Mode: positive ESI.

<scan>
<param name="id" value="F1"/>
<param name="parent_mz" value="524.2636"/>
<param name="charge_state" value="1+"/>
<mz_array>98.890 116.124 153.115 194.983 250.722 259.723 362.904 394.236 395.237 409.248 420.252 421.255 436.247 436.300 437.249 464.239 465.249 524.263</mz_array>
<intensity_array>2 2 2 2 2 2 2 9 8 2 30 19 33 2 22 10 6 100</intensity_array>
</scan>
Tentative composition C30H38NO7+. A better scan would help confirm this. Eluted at 6.9 min.

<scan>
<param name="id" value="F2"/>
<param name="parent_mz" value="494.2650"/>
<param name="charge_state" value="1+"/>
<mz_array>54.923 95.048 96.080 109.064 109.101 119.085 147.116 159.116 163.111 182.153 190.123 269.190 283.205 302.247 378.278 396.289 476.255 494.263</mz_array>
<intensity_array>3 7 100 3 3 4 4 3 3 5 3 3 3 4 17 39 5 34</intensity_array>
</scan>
By mass alone: 96.080 C6H10N+, 95.048 C6H7O+. Eluted at 6.9 min.

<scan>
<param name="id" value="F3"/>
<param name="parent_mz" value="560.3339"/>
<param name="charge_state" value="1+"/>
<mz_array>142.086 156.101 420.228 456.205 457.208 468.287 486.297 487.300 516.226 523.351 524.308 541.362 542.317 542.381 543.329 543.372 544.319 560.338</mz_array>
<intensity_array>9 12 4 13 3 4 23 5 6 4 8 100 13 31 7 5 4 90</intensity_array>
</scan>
By mass alone: 156.101 C8H14NO2+, 142.086 C7H12NO2+. Eluted at 6.8 min.

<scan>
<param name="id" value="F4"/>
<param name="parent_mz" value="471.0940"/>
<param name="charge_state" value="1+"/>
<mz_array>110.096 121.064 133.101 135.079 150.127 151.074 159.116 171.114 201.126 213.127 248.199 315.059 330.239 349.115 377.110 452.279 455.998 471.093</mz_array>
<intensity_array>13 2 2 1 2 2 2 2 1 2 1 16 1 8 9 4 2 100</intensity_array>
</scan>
By mass alone: 159.116 C12H15+, 150.127 C10H16N+, 110.096 C7H12N+. Eluted at 6.9 min.

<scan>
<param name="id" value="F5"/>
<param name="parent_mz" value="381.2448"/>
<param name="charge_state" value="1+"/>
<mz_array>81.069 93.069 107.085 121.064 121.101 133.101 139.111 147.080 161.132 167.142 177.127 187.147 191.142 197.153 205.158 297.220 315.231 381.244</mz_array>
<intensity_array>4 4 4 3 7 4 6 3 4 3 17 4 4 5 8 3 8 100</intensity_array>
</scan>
By mass alone: 161.132 C12H17+, 139.111 C9H15O+, 121.101 C9H13+. Tentative formulas, best first: C22H37O3S+ (score 0.69, explains 100%). Eluted at 7.1 min.

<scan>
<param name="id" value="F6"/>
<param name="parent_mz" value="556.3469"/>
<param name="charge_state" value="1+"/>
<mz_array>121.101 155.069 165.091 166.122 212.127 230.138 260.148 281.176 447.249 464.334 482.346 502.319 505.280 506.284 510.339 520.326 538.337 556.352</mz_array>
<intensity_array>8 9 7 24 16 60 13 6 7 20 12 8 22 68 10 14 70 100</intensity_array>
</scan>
Losses from the precursor: CH2O2 to 510.339, C2H2O3 to 482.346. By mass alone: 166.122 C10H16NO+, 121.101 C9H13+. Eluted at 6.8 min.

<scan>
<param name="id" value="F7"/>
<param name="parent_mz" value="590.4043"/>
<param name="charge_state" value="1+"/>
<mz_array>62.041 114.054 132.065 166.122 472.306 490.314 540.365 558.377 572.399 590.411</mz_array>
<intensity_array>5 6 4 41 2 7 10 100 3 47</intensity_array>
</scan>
Losses from the precursor: CH4O to 558.377. Ion formula C34H56NO7+; adduct and structure open. A better scan would help confirm this. Eluted at 7.1 min.

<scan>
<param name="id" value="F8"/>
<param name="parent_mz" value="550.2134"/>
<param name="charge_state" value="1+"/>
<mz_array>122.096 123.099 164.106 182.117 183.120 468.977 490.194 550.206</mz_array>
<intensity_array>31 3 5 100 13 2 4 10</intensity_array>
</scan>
By mass alone: 164.106 C10H14NO+, 122.096 C8H12N+. Eluted at 6.8 min.

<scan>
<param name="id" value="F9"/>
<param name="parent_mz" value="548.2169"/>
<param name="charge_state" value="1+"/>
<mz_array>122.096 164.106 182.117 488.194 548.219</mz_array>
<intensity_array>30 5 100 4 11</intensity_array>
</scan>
By mass alone: 164.106 C10H14NO+, 122.096 C8H12N+. Tentative formulas, best first: C24H40NO9P2+ (score 0.52, explains 95%); C33H30N3O5+ (score 0.44, explains 95%). Eluted at 6.8 min.

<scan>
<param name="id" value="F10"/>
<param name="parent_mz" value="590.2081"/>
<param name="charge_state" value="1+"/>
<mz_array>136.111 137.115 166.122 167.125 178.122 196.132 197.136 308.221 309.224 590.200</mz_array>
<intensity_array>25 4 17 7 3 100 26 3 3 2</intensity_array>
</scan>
By mass alone: 166.122 C10H16NO+, 136.111 C9H14N+. Tentative formulas, best first: C25H36NO15+ (score 0.13, explains 67%). Eluted at 6.7 min.

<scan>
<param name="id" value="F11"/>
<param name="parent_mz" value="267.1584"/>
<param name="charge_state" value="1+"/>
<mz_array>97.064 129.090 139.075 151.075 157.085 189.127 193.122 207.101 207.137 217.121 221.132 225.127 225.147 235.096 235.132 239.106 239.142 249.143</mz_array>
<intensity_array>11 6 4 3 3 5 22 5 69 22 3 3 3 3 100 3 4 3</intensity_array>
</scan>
Losses from the precursor: CH4O to 235.132, C2H4O2 to 207.137. By mass alone: 129.090 C7H13O2+, 97.064 C6H9O+. Tentative formulas, best first: C15H23O4+ (score 0.59, explains 78%). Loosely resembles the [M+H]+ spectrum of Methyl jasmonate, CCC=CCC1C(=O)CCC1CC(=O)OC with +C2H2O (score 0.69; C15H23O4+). Eluted at 7.0 min.

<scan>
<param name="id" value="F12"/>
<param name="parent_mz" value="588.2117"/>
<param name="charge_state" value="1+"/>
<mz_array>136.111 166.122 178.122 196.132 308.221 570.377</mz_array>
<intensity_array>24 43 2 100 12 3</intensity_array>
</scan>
By mass alone: 166.122 C10H16NO+, 136.111 C9H14N+. Tentative formulas, best first: C22H38NO17+ (score 0.83, explains 94%). Eluted at 6.7 min.

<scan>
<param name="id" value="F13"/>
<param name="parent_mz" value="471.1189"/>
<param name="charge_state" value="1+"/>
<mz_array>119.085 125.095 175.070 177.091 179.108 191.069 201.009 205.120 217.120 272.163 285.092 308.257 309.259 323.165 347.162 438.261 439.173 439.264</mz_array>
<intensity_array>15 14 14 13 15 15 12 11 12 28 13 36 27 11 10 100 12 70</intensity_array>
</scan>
By mass alone: 119.085 C9H11+. Eluted at 7.1 min.

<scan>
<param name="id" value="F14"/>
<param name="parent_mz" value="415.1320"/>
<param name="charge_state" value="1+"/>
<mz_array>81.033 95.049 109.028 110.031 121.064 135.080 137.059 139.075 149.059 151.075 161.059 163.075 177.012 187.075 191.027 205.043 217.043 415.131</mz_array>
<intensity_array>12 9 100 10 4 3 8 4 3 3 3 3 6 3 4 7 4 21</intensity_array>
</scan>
By mass alone: 109.028 C6H5O2+, 95.049 C6H7O+, 81.033 C5H5O+. Eluted at 6.9 min.

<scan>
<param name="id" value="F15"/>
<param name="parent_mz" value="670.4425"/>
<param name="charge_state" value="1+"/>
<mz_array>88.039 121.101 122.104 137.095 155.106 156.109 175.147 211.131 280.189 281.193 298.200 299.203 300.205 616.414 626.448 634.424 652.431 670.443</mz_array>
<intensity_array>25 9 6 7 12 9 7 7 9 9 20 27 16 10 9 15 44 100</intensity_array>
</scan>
Losses from the precursor: H2O to 652.431. Tentative composition C36H62NO10+. The selected precursor is its M+2 isotope peak. Eluted at 6.7 min.

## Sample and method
Source given for the study: environmental samples
Instrument: LTQ Orbitrap Elite
Preparation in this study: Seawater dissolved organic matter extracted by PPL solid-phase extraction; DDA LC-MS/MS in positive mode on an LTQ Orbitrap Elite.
Setting: coastal pier, diel sampling
Material: seawater dissolved organic matter
Method: positive mode DDA LC-MS/MS, LTQ Orbitrap Elite
Extract: PPL solid-phase extraction
Project: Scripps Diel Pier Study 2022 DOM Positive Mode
Keywords: DOM, Non-targeted LC-MS/MS, marine, diel
Repository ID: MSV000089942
